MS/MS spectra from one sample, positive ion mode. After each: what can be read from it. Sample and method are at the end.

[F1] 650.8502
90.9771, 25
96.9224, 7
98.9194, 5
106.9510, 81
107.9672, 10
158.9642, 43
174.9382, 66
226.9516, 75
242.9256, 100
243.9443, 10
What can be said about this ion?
Likely inorganic or metal-containing ion. (p = 0.80). Retention 12.4 min.

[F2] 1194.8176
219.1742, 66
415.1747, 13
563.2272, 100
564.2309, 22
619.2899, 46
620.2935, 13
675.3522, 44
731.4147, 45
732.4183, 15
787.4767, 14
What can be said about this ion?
Best ion formula, uncertain: C73H112NO12+. Retention 9.7 min.

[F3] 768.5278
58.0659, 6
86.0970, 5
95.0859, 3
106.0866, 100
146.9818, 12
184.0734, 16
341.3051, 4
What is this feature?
By mass alone: 106.0866 C4H12NO2+, 58.0659 C3H8N+. No confident formula. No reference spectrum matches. Retention 11.9 min.

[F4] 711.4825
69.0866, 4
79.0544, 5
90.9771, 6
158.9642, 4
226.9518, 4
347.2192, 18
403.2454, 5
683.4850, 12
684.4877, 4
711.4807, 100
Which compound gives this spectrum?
Best ion formula, uncertain: C41H68NaO8+. (p = 0.66). Retention 10.2 min.
Peak formulas, by exact mass: 711.4807 C41H68NaO8+ (precursor); 683.4850 C40H68NaO7+ loss of CO; 403.2454 C22H36NaO5+; 347.2192 C19H32NaO4+; 79.0544 C6H7+

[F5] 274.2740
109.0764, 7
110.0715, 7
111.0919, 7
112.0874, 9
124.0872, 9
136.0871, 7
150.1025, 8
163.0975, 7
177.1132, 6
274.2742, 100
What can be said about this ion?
Best ion formula, uncertain: C16H36NO2+. Retention 10.6 min.

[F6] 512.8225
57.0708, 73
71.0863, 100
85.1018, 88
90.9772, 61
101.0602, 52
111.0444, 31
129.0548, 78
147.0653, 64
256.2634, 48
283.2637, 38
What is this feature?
By mass alone: 129.0548 C6H9O3+, 111.0444 C6H7O2+, 101.0602 C5H9O2+, 85.1018 C6H13+, 71.0863 C5H11+. No confident formula. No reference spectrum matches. Retention 10.1 min.

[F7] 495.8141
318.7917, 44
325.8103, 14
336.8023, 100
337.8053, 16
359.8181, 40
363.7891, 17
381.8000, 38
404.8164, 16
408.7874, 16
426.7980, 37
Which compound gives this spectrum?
Likely inorganic or metal-containing ion. (p = 0.80). Retention 10.7 min.

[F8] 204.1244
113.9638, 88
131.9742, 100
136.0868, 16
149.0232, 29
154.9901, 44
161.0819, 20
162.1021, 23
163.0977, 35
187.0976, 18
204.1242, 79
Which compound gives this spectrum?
Best ion formula, uncertain: C10H14N5+. The call may need more than this one scan. Retention 12.2 min.

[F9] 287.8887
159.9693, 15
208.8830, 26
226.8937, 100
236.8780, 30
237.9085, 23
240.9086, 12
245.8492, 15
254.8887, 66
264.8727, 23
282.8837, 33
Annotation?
Likely inorganic or metal-containing ion. (p = 0.80). Retention 13.5 min.

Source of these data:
Sample origin: Mus musculus
Instrument: Q Exactive Plus
Sample: material: cells; strain: Neuro-2a; treatment: untreated control; dose: 0
Dataset: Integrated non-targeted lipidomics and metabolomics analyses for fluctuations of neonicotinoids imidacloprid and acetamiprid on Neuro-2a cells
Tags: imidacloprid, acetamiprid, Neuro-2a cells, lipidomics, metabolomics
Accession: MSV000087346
